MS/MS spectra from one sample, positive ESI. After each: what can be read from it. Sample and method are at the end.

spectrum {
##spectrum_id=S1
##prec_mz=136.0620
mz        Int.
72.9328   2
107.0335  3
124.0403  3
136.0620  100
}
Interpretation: The ion is C5H6N5+. This scan alone may not settle the call. RT 0.1 min. CE 30.

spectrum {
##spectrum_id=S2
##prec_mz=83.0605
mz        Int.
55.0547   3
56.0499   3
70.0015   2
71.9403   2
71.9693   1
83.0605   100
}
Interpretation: C4H7N2+; most likely C4H6N2 as [M+H]+. No structure assigned. RT 0.1 min. CE 30.

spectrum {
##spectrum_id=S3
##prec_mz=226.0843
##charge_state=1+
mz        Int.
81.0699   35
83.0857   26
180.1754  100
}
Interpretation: The ion is C9H17KNO3+. Another ion of the same compound would help confirm this. RT 0.1 min. CE 30.

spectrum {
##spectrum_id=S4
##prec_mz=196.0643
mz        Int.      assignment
81.0699   25        C6H9+
84.0446   25        C4H6NO+
95.0859   22
196.0648  100       precursor
}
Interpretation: [M+H]+ of C6H13NO4S, probably MES, O=S(=O)(O)CCN1CCOCC1. This scan alone may not settle the call. Confidence 0.88. The spectrum may be mixed. RT 0.1 min. CE 30.
Chance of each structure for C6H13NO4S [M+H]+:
- MES, O=S(=O)(O)CCN1CCOCC1 (0.88)
- something else (0.12)

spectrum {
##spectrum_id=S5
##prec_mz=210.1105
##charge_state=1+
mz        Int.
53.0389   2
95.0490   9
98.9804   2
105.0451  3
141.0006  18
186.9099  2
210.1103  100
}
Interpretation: Tentative composition C9H17NNaO3+. Another ion of the same compound would help confirm this. RT 0.1 min. CE 30.

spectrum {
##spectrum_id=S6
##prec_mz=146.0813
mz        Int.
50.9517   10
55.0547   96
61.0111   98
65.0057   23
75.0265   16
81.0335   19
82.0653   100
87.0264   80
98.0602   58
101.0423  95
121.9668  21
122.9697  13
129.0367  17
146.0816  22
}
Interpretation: Tentatively N-Isobutyrylglycine, CC(C)C(=O)NCC(=O)O or a related isomer (C6H11NO3, [M+H]+). The spectrum may be mixed. RT 0.1 min. CE 30.

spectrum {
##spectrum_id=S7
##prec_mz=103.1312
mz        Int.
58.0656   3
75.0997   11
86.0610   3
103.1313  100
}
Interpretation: The ion is C6H16N+. What was isolated is the M+1 isotope of that ion. RT 0.1 min. CE 30.

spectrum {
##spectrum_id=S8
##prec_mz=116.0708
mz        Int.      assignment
70.0653   100       C4H8N+ loss of CH2O2
74.0965   5
116.0707  22        precursor
}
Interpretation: C5H10NO2+; most likely C5H9NO2 as [M+H]+. No structure assigned. Class: Carboxylic acids and derivatives. Confidence 0.82. RT 0.1 min. CE 30.
Chance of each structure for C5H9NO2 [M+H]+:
- Proline, O=C(O)C1CCCN1 (0.41)
- something else (0.59)

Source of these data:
Sample origin: Arabidopsis thaliana
MS platform: Thermo Q Exactive HF hybrid Orbitrap
Sample: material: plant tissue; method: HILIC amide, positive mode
Dataset: Arabidopsis Nit1 knockout metabolomics
